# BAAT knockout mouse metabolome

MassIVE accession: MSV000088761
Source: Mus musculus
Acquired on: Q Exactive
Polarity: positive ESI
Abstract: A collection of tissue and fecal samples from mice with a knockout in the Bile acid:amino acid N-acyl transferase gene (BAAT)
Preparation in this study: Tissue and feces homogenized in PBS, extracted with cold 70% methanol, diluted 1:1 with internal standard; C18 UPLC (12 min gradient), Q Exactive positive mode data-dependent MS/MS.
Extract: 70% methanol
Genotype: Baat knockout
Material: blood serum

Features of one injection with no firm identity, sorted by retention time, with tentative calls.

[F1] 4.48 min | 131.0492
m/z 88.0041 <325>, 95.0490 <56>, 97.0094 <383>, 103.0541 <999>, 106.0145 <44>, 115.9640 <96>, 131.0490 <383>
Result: [M+H-H2O]+ of C9H8O2; best candidate, uncertain: Cinnamic acid, O=C(O)C=Cc1ccccc1. Confidence 0.68.
Ranked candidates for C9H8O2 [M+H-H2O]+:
  Cinnamic acid, O=C(O)C=Cc1ccccc1: 0.68
  not listed: 0.32
Peak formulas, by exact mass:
  131.0490: C9H7O+ precursor
  103.0541: C8H7+ (CO lost)

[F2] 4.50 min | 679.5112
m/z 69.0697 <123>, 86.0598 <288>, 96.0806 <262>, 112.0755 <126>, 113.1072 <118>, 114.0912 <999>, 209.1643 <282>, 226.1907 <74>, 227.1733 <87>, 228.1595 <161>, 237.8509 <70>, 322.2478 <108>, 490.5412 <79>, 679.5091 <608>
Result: [M+H]+ of C36H66N6O6, probably O=C1CCCCCNC(=O)CCCCCNC(=O)CCCCCNC(=O)CCCCCNC(=O)CCCCCNC(=O)CCCCCN1. Confidence 0.70.
Ranked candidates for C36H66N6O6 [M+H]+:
  O=C1CCCCCNC(=O)CCCCCNC(=O)CCCCCNC(=O)CCCCCNC(=O)CCCCCNC(=O)CCCCCN1: 0.70
  not listed: 0.30
Peak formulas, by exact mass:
  679.5091: C36H67N6O6+ precursor
  322.2478: C18H32N3O2+
  228.1595: C12H22NO3+
  226.1907: C12H24N3O+
  209.1643: C12H21N2O+
  114.0912: C6H12NO+
  113.1072: C6H13N2+
  112.0755: C6H10NO+
  96.0806: C6H10N+
  86.0598: C4H8NO+
  69.0697: C5H9+

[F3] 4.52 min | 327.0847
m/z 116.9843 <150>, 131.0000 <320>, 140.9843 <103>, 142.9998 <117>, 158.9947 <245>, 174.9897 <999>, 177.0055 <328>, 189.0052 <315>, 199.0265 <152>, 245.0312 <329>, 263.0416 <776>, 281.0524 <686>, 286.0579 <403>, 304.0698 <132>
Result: Reads as nickel adduct ion (NiC13H21N2O4+). Confidence 0.56.

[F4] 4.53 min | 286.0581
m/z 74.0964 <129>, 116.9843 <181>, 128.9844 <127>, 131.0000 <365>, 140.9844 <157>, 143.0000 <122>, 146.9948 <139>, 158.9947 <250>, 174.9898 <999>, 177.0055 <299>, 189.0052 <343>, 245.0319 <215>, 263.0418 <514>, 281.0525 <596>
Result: Reads as nickel adduct ion (NiC11H18NO4+). Confidence 0.62.

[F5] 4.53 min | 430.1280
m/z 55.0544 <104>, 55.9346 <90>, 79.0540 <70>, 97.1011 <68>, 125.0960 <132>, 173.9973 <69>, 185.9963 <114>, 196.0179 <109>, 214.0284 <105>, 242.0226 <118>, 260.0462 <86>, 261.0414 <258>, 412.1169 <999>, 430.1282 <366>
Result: Losses from the precursor: H2O to 412.1169. Formula candidates: C17H24N3O8S+ 0.52. If right, neutral C17H23N3O8S, [M+H]+. Assuming C17H24N3O8S+: main product ions: 412.1169 C17H22N3O7S+, 242.0226 C8H8N3O4S+, 196.0179 C7H6N3O2S+, 185.9963 C5H4N3O3S+, 173.9973 C4H4N3O3S+, 125.0960 C8H13O+, 97.1011 C7H13+, 79.0540 C6H7+, 55.0544 C4H7+.

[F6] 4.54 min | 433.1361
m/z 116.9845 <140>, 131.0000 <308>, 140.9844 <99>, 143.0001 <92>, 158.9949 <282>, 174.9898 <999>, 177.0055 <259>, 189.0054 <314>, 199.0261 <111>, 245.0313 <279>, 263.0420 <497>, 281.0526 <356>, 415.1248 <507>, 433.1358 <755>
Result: Ion formula probably C22H22N2NaO6+. Another ion of the same compound would help confirm this. Confidence 0.66.
Peak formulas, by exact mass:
  433.1358: C22H22N2NaO6+ precursor
  415.1248: C22H20N2NaO5+ (H2O lost)
  281.0526: C13H10N2NaO4+
  263.0420: C13H8N2NaO3+

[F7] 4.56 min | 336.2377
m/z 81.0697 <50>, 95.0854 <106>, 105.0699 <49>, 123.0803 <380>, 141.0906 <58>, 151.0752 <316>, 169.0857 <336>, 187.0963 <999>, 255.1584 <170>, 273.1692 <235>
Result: Likely formula C16H30O6 ([M+NH4]+, ion C16H34NO6+). Confidence 0.86.
Peak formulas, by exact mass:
  273.1692: C14H25O5+ (C2H9NO lost)
  255.1584: C14H23O4+ (C2H11NO2 lost)
  169.0857: C9H13O3+
  151.0752: C9H11O2+
  141.0906: C8H13O2+
  123.0803: C8H11O+
  105.0699: C8H9+
  95.0854: C7H11+
  81.0697: C6H9+

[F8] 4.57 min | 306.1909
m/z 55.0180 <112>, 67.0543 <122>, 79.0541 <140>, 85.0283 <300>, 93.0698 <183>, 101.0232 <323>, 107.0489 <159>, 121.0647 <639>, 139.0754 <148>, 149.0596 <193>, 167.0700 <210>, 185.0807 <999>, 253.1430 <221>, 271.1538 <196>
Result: Likely formula C14H24O6 ([M+NH4]+, ion C14H28NO6+). Confidence 0.94.
Peak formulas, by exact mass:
  271.1538: C14H23O5+ (H2O + NH3 lost)
  253.1430: C14H21O4+ (2 H2O + NH3 lost)
  167.0700: C9H11O3+
  149.0596: C9H9O2+
  139.0754: C8H11O2+
  121.0647: C8H9O+
  107.0489: C7H7O+
  101.0232: C4H5O3+
  93.0698: C7H9+
  85.0283: C4H5O2+
  79.0541: C6H7+
  67.0543: C5H7+
  55.0180: C3H3O+

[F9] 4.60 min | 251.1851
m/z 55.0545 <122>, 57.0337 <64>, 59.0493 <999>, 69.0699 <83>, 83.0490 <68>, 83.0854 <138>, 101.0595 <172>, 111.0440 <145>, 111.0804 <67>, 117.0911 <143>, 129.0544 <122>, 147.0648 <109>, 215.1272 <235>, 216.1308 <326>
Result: [M+H]+ of C12H26O5; best candidate, uncertain: Tetrapropylene glycol, CC(O)COC(C)COC(C)COC(C)CO. Likely class: Organooxygen compounds. Confidence 0.58.
Ranked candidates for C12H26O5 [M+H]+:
  Tetrapropylene glycol, CC(O)COC(C)COC(C)COC(C)CO: 0.58
  3-[3-[3-(3-hydroxypropoxy)propoxy]propoxy]propan-1-ol, OCCCOCCCOCCCOCCCO: 0.07
  CC(O)COCC(C)OC(C)COCC(C)O: 0.06
  not listed: 0.29
Peak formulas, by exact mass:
  129.0544: C6H9O3+
  117.0911: C6H13O2+
  111.0804: C7H11O+
  111.0440: C6H7O2+
  101.0595: C5H9O2+
  83.0854: C6H11+
  83.0490: C5H7O+
  69.0699: C5H9+
  59.0493: C3H7O+
  57.0337: C3H5O+
  55.0545: C4H7+

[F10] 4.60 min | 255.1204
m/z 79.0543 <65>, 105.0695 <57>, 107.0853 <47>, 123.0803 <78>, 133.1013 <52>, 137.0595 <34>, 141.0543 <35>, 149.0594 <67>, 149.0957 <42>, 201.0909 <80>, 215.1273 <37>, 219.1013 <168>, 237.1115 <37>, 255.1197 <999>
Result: Composition C11H20NaO5+; not identified further. Another ion of the same compound would help confirm this. Confidence 0.96.
Peak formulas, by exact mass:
  255.1197: C11H20NaO5+ precursor
  215.1273: C11H19O4+ (HNaO lost)
  149.0957: C10H13O+
  149.0594: C9H9O2+
  141.0543: C7H9O3+
  137.0595: C8H9O2+
  133.1013: C10H13+
  123.0803: C8H11O+
  107.0853: C8H11+
  105.0695: C8H9+
  79.0543: C6H7+

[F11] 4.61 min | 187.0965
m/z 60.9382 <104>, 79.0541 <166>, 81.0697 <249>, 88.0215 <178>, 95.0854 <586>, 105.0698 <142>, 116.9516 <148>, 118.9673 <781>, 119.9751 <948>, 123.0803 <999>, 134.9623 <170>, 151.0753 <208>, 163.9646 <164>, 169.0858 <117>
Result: Likely formula C9H14O4 ([M+H]+, ion C9H15O4+). Much of the strong signal is not assigned to this ion.

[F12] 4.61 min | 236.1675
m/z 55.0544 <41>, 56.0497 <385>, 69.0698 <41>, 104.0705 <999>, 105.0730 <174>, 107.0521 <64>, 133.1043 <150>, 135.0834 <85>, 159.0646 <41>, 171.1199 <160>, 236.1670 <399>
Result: Formula candidates: C11H26NO2S+ 0.81. If right, neutral C11H25NO2S, [M+H]+. Assuming C11H26NO2S+: main product ions: 171.1199 C10H19S+, 135.0834 C6H15OS+, 133.1043 C7H17S+, 107.0521 C4H11OS+, 104.0705 C4H10NO2+, 69.0698 C5H9+, 56.0497 C3H6N+, 55.0544 C4H7+.

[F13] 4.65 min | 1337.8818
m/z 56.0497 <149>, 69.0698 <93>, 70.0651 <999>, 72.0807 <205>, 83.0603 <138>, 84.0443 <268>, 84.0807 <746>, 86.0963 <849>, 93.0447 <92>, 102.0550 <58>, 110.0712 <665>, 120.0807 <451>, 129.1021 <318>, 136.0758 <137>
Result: Fragments with one fitting formula: 136.0758 C8H10NO+, 129.1021 C6H13N2O+, 120.0807 C8H10N+, 110.0712 C5H8N3+, 102.0550 C4H8NO2+, 93.0447 C5H5N2+, 86.0963 C5H12N+, 84.0807 C5H10N+, 84.0443 C4H6NO+, 83.0603 C4H7N2+, 72.0807 C4H10N+, 70.0651 C4H8N+, 69.0698 C5H9+, 56.0497 C3H6N+. Commonly read as 120.0807 (phenylalanine immonium), 110.0712 (histidine immonium), 86.0963 (leucine or isoleucine immonium), though other structures fit.

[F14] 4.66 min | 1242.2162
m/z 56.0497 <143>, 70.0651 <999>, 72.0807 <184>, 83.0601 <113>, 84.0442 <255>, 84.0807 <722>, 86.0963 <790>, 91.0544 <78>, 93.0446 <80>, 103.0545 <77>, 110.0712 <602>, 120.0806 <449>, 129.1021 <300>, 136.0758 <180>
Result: Fragments with one fitting formula: 136.0758 C8H10NO+, 129.1021 C6H13N2O+, 120.0806 C8H10N+, 110.0712 C5H8N3+, 103.0545 C8H7+, 93.0446 C5H5N2+, 91.0544 C7H7+, 86.0963 C5H12N+, 84.0807 C5H10N+, 84.0442 C4H6NO+, 83.0601 C4H7N2+, 72.0807 C4H10N+, 70.0651 C4H8N+, 56.0497 C3H6N+. Commonly read as 136.0758 (tyrosine immonium), 120.0806 (phenylalanine immonium), 110.0712 (histidine immonium), though other structures fit.

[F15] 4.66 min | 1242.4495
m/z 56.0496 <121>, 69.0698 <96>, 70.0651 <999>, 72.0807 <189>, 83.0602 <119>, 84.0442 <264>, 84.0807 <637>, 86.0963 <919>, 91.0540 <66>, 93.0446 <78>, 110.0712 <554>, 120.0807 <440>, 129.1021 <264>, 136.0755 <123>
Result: Fragments with one fitting formula: 136.0755 C8H10NO+, 129.1021 C6H13N2O+, 120.0807 C8H10N+, 110.0712 C5H8N3+, 93.0446 C5H5N2+, 91.0540 C7H7+, 86.0963 C5H12N+, 84.0807 C5H10N+, 84.0442 C4H6NO+, 83.0602 C4H7N2+, 72.0807 C4H10N+, 70.0651 C4H8N+, 69.0698 C5H9+, 56.0496 C3H6N+. Commonly read as 120.0807 (phenylalanine immonium), 110.0712 (histidine immonium), 86.0963 (leucine or isoleucine immonium), though other structures fit.

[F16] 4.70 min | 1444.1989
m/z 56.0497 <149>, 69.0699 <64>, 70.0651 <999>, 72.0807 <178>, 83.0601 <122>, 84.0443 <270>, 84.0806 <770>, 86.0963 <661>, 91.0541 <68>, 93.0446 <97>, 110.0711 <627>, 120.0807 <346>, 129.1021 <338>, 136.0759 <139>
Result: Fragments with one fitting formula: 136.0759 C8H10NO+, 129.1021 C6H13N2O+, 120.0807 C8H10N+, 110.0711 C5H8N3+, 93.0446 C5H5N2+, 91.0541 C7H7+, 86.0963 C5H12N+, 84.0806 C5H10N+, 84.0443 C4H6NO+, 83.0601 C4H7N2+, 72.0807 C4H10N+, 70.0651 C4H8N+, 69.0699 C5H9+, 56.0497 C3H6N+. Commonly read as 120.0807 (phenylalanine immonium), 110.0711 (histidine immonium), 86.0963 (leucine or isoleucine immonium), though other structures fit.

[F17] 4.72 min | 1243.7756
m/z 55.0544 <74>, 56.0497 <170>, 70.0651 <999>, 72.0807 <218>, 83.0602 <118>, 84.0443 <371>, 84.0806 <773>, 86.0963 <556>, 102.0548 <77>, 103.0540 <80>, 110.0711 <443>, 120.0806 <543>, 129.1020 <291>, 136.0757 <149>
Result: Fragments with one fitting formula: 136.0757 C8H10NO+, 129.1020 C6H13N2O+, 120.0806 C8H10N+, 110.0711 C5H8N3+, 103.0540 C8H7+, 102.0548 C4H8NO2+, 86.0963 C5H12N+, 84.0806 C5H10N+, 84.0443 C4H6NO+, 83.0602 C4H7N2+, 72.0807 C4H10N+, 70.0651 C4H8N+, 56.0497 C3H6N+, 55.0544 C4H7+. Commonly read as 120.0806 (phenylalanine immonium), 110.0711 (histidine immonium), 86.0963 (leucine or isoleucine immonium), though other structures fit.

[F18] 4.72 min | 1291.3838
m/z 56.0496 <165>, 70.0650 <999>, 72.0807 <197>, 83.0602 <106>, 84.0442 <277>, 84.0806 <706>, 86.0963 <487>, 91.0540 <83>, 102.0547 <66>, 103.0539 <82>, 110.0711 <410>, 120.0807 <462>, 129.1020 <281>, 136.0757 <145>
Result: Fragments with one fitting formula: 136.0757 C8H10NO+, 129.1020 C6H13N2O+, 120.0807 C8H10N+, 110.0711 C5H8N3+, 103.0539 C8H7+, 102.0547 C4H8NO2+, 91.0540 C7H7+, 86.0963 C5H12N+, 84.0806 C5H10N+, 84.0442 C4H6NO+, 83.0602 C4H7N2+, 72.0807 C4H10N+, 70.0650 C4H8N+, 56.0496 C3H6N+. Commonly read as 120.0807 (phenylalanine immonium), 110.0711 (histidine immonium), 86.0963 (leucine or isoleucine immonium), though other structures fit.

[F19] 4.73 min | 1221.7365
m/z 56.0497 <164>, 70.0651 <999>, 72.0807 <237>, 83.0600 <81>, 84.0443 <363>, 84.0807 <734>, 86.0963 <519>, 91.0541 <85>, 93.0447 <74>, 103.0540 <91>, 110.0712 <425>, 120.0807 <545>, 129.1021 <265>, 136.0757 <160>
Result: Fragments with one fitting formula: 136.0757 C8H10NO+, 129.1021 C6H13N2O+, 120.0807 C8H10N+, 110.0712 C5H8N3+, 103.0540 C8H7+, 93.0447 C5H5N2+, 91.0541 C7H7+, 86.0963 C5H12N+, 84.0807 C5H10N+, 84.0443 C4H6NO+, 83.0600 C4H7N2+, 72.0807 C4H10N+, 70.0651 C4H8N+, 56.0497 C3H6N+. Commonly read as 136.0757 (tyrosine immonium), 120.0807 (phenylalanine immonium), 110.0712 (histidine immonium), though other structures fit.

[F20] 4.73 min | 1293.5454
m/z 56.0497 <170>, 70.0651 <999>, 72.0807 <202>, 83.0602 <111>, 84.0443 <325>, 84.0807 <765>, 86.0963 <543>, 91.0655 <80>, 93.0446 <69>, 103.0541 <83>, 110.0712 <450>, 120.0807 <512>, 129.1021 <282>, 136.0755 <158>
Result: Fragments with one fitting formula: 136.0755 C8H10NO+, 129.1021 C6H13N2O+, 120.0807 C8H10N+, 110.0712 C5H8N3+, 103.0541 C8H7+, 93.0446 C5H5N2+, 86.0963 C5H12N+, 84.0807 C5H10N+, 84.0443 C4H6NO+, 83.0602 C4H7N2+, 72.0807 C4H10N+, 70.0651 C4H8N+, 56.0497 C3H6N+. Commonly read as 136.0755 (tyrosine immonium), 120.0807 (phenylalanine immonium), 110.0712 (histidine immonium), though other structures fit.

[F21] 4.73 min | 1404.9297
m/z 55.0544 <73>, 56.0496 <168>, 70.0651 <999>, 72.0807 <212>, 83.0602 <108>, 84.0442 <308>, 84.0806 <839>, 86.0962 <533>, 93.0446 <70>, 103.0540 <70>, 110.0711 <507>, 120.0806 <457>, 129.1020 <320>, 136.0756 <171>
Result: Fragments with one fitting formula: 136.0756 C8H10NO+, 129.1020 C6H13N2O+, 120.0806 C8H10N+, 110.0711 C5H8N3+, 103.0540 C8H7+, 93.0446 C5H5N2+, 86.0962 C5H12N+, 84.0806 C5H10N+, 84.0442 C4H6NO+, 83.0602 C4H7N2+, 72.0807 C4H10N+, 70.0651 C4H8N+, 56.0496 C3H6N+, 55.0544 C4H7+. Commonly read as 136.0756 (tyrosine immonium), 120.0806 (phenylalanine immonium), 110.0711 (histidine immonium), though other structures fit.

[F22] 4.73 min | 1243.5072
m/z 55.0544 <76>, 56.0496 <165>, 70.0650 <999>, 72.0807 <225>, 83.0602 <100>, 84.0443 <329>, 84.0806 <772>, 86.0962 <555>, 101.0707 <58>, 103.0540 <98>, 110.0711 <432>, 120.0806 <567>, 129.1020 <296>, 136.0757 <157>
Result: Fragments with one fitting formula: 136.0757 C8H10NO+, 129.1020 C6H13N2O+, 120.0806 C8H10N+, 110.0711 C5H8N3+, 103.0540 C8H7+, 101.0707 C4H9N2O+, 86.0962 C5H12N+, 84.0806 C5H10N+, 84.0443 C4H6NO+, 83.0602 C4H7N2+, 72.0807 C4H10N+, 70.0650 C4H8N+, 56.0496 C3H6N+, 55.0544 C4H7+. Commonly read as 136.0757 (tyrosine immonium), 120.0806 (phenylalanine immonium), 110.0711 (histidine immonium), though other structures fit.

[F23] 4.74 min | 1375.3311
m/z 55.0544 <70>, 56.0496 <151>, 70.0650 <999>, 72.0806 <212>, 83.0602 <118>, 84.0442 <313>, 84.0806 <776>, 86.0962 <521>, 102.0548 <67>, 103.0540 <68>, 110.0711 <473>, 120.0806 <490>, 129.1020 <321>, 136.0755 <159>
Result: Fragments with one fitting formula: 136.0755 C8H10NO+, 129.1020 C6H13N2O+, 120.0806 C8H10N+, 110.0711 C5H8N3+, 103.0540 C8H7+, 102.0548 C4H8NO2+, 86.0962 C5H12N+, 84.0806 C5H10N+, 84.0442 C4H6NO+, 83.0602 C4H7N2+, 72.0806 C4H10N+, 70.0650 C4H8N+, 56.0496 C3H6N+, 55.0544 C4H7+. Commonly read as 136.0755 (tyrosine immonium), 120.0806 (phenylalanine immonium), 110.0711 (histidine immonium), though other structures fit.

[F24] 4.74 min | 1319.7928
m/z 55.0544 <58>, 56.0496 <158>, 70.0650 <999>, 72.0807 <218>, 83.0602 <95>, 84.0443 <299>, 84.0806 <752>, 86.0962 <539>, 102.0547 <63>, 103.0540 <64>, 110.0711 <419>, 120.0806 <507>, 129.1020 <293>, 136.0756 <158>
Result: Fragments with one fitting formula: 136.0756 C8H10NO+, 129.1020 C6H13N2O+, 120.0806 C8H10N+, 110.0711 C5H8N3+, 103.0540 C8H7+, 102.0547 C4H8NO2+, 86.0962 C5H12N+, 84.0806 C5H10N+, 84.0443 C4H6NO+, 83.0602 C4H7N2+, 72.0807 C4H10N+, 70.0650 C4H8N+, 56.0496 C3H6N+, 55.0544 C4H7+. Commonly read as 136.0756 (tyrosine immonium), 120.0806 (phenylalanine immonium), 110.0711 (histidine immonium), though other structures fit.

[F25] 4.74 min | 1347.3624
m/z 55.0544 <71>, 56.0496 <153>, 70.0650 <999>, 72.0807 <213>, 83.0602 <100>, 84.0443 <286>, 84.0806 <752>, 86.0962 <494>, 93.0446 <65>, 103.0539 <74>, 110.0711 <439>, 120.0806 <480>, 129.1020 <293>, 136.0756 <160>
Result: Fragments with one fitting formula: 136.0756 C8H10NO+, 129.1020 C6H13N2O+, 120.0806 C8H10N+, 110.0711 C5H8N3+, 103.0539 C8H7+, 93.0446 C5H5N2+, 86.0962 C5H12N+, 84.0806 C5H10N+, 84.0443 C4H6NO+, 83.0602 C4H7N2+, 72.0807 C4H10N+, 70.0650 C4H8N+, 56.0496 C3H6N+, 55.0544 C4H7+. Commonly read as 136.0756 (tyrosine immonium), 120.0806 (phenylalanine immonium), 110.0711 (histidine immonium), though other structures fit.

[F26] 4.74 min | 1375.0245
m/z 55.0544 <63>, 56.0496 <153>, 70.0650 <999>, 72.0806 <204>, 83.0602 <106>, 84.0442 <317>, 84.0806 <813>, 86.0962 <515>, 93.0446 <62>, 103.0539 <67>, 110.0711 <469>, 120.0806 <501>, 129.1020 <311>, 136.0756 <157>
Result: Fragments with one fitting formula: 136.0756 C8H10NO+, 129.1020 C6H13N2O+, 120.0806 C8H10N+, 110.0711 C5H8N3+, 103.0539 C8H7+, 93.0446 C5H5N2+, 86.0962 C5H12N+, 84.0806 C5H10N+, 84.0442 C4H6NO+, 83.0602 C4H7N2+, 72.0806 C4H10N+, 70.0650 C4H8N+, 56.0496 C3H6N+, 55.0544 C4H7+. Commonly read as 136.0756 (tyrosine immonium), 120.0806 (phenylalanine immonium), 110.0711 (histidine immonium), though other structures fit.

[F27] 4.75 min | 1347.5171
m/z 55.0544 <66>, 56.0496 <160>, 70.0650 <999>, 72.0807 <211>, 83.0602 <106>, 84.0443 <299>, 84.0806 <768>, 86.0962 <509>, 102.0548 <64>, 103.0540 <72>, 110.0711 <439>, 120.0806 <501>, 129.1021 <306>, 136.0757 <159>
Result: Fragments with one fitting formula: 136.0757 C8H10NO+, 129.1021 C6H13N2O+, 120.0806 C8H10N+, 110.0711 C5H8N3+, 103.0540 C8H7+, 102.0548 C4H8NO2+, 86.0962 C5H12N+, 84.0806 C5H10N+, 84.0443 C4H6NO+, 83.0602 C4H7N2+, 72.0807 C4H10N+, 70.0650 C4H8N+, 56.0496 C3H6N+, 55.0544 C4H7+. Commonly read as 136.0757 (tyrosine immonium), 120.0806 (phenylalanine immonium), 110.0711 (histidine immonium), though other structures fit.

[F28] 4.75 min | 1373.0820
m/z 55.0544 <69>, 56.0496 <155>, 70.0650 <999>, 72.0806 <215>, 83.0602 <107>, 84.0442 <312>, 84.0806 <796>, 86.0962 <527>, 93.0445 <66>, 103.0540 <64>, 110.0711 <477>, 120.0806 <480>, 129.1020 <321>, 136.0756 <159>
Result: Fragments with one fitting formula: 136.0756 C8H10NO+, 129.1020 C6H13N2O+, 120.0806 C8H10N+, 110.0711 C5H8N3+, 103.0540 C8H7+, 93.0445 C5H5N2+, 86.0962 C5H12N+, 84.0806 C5H10N+, 84.0442 C4H6NO+, 83.0602 C4H7N2+, 72.0806 C4H10N+, 70.0650 C4H8N+, 56.0496 C3H6N+, 55.0544 C4H7+. Commonly read as 136.0756 (tyrosine immonium), 120.0806 (phenylalanine immonium), 110.0711 (histidine immonium), though other structures fit.

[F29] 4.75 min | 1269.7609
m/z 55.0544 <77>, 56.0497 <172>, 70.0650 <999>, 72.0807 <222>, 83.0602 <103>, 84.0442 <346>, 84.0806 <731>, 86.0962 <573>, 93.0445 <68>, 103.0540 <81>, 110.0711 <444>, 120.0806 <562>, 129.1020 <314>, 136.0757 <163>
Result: Fragments with one fitting formula: 136.0757 C8H10NO+, 129.1020 C6H13N2O+, 120.0806 C8H10N+, 110.0711 C5H8N3+, 103.0540 C8H7+, 93.0445 C5H5N2+, 86.0962 C5H12N+, 84.0806 C5H10N+, 84.0442 C4H6NO+, 83.0602 C4H7N2+, 72.0807 C4H10N+, 70.0650 C4H8N+, 56.0497 C3H6N+, 55.0544 C4H7+. Commonly read as 136.0757 (tyrosine immonium), 120.0806 (phenylalanine immonium), 110.0711 (histidine immonium), though other structures fit.
